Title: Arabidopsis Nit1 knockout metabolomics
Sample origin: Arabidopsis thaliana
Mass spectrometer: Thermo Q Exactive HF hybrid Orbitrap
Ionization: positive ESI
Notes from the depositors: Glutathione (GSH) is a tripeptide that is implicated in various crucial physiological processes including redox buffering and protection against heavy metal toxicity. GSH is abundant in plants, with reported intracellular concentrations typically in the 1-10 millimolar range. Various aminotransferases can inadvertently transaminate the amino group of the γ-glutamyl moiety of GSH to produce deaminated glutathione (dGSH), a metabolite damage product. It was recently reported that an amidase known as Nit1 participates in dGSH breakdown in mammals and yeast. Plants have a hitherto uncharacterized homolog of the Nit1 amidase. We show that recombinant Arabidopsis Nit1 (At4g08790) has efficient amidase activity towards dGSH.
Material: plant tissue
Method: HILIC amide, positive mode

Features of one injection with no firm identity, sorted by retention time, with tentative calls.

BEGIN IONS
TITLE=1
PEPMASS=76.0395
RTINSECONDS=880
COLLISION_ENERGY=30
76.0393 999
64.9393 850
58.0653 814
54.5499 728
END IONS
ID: Best ion formula, uncertain: C2H6NO2+. A better scan would help confirm this. Some main peaks are unassigned, so the spectrum may be mixed.

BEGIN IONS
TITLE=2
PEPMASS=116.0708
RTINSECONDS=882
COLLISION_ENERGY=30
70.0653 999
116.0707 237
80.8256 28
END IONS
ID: Likely Proline, O=C(O)C1CCCN1 (C5H9NO2, [M+H]+). Likely class: Carboxylic acids and derivatives. A better scan would help confirm this. Confidence 0.84.
Fragment ions: 116.0707 C5H10NO2+ precursor | 70.0653 C4H8N+ pyrrolinium (proline/pyrrolidine immonium)
Possible structures for C5H9NO2 [M+H]+ (probability): Proline, O=C(O)C1CCCN1: 84% | not listed: 16%

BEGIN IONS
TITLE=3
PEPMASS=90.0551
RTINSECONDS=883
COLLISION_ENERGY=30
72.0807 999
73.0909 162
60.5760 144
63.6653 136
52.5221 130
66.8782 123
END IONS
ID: Ion formula C3H8NO2+; adduct and structure open. A better scan would help confirm this. Some main peaks are unassigned, so the spectrum may be mixed.

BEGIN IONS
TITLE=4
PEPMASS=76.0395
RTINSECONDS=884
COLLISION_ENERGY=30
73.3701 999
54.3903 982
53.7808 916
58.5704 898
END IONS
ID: Best ion formula, uncertain: C2H6NO2+. A better scan would help confirm this. Some main peaks are unassigned, so the spectrum may be mixed.

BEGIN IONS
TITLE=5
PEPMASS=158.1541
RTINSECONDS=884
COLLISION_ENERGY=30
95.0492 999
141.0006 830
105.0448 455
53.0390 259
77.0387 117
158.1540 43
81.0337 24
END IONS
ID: Best ion formula, uncertain: C9H20NO+. This spectrum alone may not be enough to confirm it. Some main peaks are unassigned, so the spectrum may be mixed. The spectrum may be mixed.

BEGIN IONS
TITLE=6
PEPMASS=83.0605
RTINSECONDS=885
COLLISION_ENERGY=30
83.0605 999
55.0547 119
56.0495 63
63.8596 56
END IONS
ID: Likely formula C4H6N2 ([M+H]+, ion C4H7N2+).

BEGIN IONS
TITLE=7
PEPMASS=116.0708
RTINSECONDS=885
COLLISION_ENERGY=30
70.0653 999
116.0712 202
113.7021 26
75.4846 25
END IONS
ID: Likely formula C5H9NO2 ([M+H]+, ion C5H10NO2+). Likely class: Carboxylic acids and derivatives. A better scan would help confirm this. Confidence 0.73.
Fragment ions: 116.0712 C5H10NO2+ precursor | 70.0653 C4H8N+ loss of CH2O2
Possible structures for C5H9NO2 [M+H]+ (probability): Proline, O=C(O)C1CCCN1: 32% | not listed: 68%

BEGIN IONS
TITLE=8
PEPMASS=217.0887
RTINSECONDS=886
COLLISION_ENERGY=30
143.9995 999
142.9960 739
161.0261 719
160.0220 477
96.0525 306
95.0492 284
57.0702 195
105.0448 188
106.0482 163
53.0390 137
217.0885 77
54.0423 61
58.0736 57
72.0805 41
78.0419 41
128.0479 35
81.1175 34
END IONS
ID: Reads as magnesium adduct ion (MgC4H16N3O4Na+). Confidence 0.55.

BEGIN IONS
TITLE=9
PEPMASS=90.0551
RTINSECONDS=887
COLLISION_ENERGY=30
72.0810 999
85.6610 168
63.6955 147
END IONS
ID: Ion formula C3H8NO2+; adduct and structure open. A better scan would help confirm this. Some main peaks are unassigned, so the spectrum may be mixed.

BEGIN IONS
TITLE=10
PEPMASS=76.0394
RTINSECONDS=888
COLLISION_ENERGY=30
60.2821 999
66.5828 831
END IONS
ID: Best ion formula, uncertain: C2H6NO2+. A better scan would help confirm this. Some main peaks are unassigned, so the spectrum may be mixed.

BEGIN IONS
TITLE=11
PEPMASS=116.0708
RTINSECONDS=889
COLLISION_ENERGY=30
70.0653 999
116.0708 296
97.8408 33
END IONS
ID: Likely Proline, O=C(O)C1CCCN1 (C5H9NO2, [M+H]+). Likely class: Carboxylic acids and derivatives. A better scan would help confirm this. Confidence 0.86.
Fragment ions: 116.0708 C5H10NO2+ precursor | 70.0653 C4H8N+ pyrrolinium (proline/pyrrolidine immonium)
Possible structures for C5H9NO2 [M+H]+ (probability): Proline, O=C(O)C1CCCN1: 86% | not listed: 14%

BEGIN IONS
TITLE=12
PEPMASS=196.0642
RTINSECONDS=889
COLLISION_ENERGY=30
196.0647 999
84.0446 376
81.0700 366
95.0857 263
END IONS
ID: Likely formula C6H13NO4S ([M+H]+, ion C6H14NO4S+). A better scan would help confirm this. Confidence 0.79. The spectrum may be mixed.
Fragment ions: 196.0647 C6H14NO4S+ precursor | 84.0446 C4H6NO+ loss of C2H8O3S | 81.0700 C6H9+ loss of H5NO4S
Possible structures for C6H13NO4S [M+H]+ (probability): MES, O=S(=O)(O)CCN1CCOCC1: 10% | not listed: 90%

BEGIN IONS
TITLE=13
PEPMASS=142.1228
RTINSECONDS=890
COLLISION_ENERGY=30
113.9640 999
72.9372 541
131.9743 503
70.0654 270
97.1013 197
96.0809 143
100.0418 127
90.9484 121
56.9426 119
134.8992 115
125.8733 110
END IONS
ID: Ion formula C8H16NO+; adduct and structure open. Possibly formed in the source. Some main peaks are unassigned, so the spectrum may be mixed. The spectrum may be mixed.

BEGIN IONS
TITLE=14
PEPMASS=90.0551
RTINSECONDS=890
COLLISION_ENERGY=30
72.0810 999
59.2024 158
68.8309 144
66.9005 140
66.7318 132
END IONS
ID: Ion formula C3H8NO2+; adduct and structure open. A better scan would help confirm this. Some main peaks are unassigned, so the spectrum may be mixed.

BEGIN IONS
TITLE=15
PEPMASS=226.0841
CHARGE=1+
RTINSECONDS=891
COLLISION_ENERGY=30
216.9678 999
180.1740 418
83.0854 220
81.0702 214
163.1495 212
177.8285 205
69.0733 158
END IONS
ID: Ion formula C9H17KNO3+; adduct and structure open. Another ion of the same compound would help confirm this.

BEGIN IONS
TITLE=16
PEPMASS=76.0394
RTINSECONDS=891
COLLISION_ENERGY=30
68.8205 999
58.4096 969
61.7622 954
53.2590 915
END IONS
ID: Best ion formula, uncertain: C2H6NO2+. A better scan would help confirm this. Some main peaks are unassigned, so the spectrum may be mixed.

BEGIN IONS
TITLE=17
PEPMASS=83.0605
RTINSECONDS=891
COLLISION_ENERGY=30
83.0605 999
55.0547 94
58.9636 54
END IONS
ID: Ion formula C4H7N2+; adduct and structure open. A better scan would help confirm this.

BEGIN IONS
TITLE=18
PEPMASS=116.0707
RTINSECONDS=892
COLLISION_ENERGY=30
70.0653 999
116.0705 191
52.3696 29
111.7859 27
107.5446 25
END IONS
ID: Likely formula C5H9NO2 ([M+H]+, ion C5H10NO2+). Likely class: Carboxylic acids and derivatives. A better scan would help confirm this. Confidence 0.73.
Fragment ions: 116.0705 C5H10NO2+ precursor | 70.0653 C4H8N+ loss of CH2O2
Possible structures for C5H9NO2 [M+H]+ (probability): Proline, O=C(O)C1CCCN1: 32% | not listed: 68%

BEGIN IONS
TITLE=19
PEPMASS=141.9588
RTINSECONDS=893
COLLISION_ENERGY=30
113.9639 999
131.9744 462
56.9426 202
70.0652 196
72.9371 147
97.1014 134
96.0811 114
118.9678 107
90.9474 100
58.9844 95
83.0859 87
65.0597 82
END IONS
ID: Likely inorganic or metal-containing ion. Confidence 0.80. The spectrum may be mixed.

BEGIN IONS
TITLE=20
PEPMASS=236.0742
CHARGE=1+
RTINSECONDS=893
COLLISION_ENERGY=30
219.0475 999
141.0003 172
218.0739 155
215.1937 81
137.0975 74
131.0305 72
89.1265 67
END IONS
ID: Likely Diphenylsulfone, O=S(=O)(c1ccccc1)c1ccccc1 (C12H10O2S, [M+NH4]+). A better scan would help confirm this. Confidence 0.89.
Fragment ions: 219.0475 C12H11O2S+ loss of NH3 | 141.0003 C6H5O2S+ loss of C6H9N
Possible structures for C12H10O2S [M+NH4]+ (probability): Diphenylsulfone, O=S(=O)(c1ccccc1)c1ccccc1: 89% | not listed: 11%

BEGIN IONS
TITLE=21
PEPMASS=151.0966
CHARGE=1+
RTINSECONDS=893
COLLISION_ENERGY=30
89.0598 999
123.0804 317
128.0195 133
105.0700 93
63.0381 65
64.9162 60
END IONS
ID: Tentatively Triethylene glycol, OCCOCCOCCO or a related isomer (C6H14O4, [M+H]+). Likely class: Organooxygen compounds. Confidence 0.52.
Fragment ions: 89.0598 C4H9O2+ loss of C2H6O2
Possible structures for C6H14O4 [M+H]+ (probability): Triethylene glycol, OCCOCCOCCO: 47% | not listed: 53%

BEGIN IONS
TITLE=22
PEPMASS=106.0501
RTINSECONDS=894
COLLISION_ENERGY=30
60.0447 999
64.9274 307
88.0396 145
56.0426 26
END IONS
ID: Tentatively SERINE, NC(CO)C(=O)O (C3H7NO3, [M+H]+). Likely class: Carboxylic acids and derivatives. Confidence 0.62.
Fragment ions: 88.0396 C3H6NO2+ loss of H2O | 60.0447 C2H6NO+ loss of CH2O2
Possible structures for C3H7NO3 [M+H]+ (probability): SERINE, NC(CO)C(=O)O: 62% | not listed: 38%

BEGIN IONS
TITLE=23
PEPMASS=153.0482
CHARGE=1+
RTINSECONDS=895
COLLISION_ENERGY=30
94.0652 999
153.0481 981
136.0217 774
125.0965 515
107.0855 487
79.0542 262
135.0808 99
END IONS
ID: Likely 1-Phenyl-2-thiourea, NC(=S)Nc1ccccc1 or a close isomer (C7H8N2S, [M+H]+). Likely class: Benzene and substituted derivatives. Confidence 0.86.
Fragment ions: 153.0481 C7H9N2S+ precursor | 136.0217 C7H6NS+ loss of NH3 | 94.0652 C6H8N+ loss of CHNS | 79.0542 C6H7+ loss of CH2N2S
Possible structures for C7H8N2S [M+H]+ (probability): 1-Phenyl-2-thiourea, NC(=S)Nc1ccccc1: 47% | not listed: 53%

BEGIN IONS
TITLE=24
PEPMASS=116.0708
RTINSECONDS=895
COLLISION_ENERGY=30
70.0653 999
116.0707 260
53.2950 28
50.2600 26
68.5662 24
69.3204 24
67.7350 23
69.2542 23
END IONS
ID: Likely formula C5H9NO2 ([M+H]+, ion C5H10NO2+). Likely class: Carboxylic acids and derivatives. A better scan would help confirm this. Confidence 0.73.
Fragment ions: 116.0707 C5H10NO2+ precursor | 70.0653 C4H8N+ loss of CH2O2
Possible structures for C5H9NO2 [M+H]+ (probability): Proline, O=C(O)C1CCCN1: 32% | not listed: 68%

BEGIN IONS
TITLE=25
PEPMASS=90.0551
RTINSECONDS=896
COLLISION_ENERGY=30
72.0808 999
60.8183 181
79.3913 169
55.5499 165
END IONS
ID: Ion formula C3H8NO2+; adduct and structure open. A better scan would help confirm this. Some main peaks are unassigned, so the spectrum may be mixed.
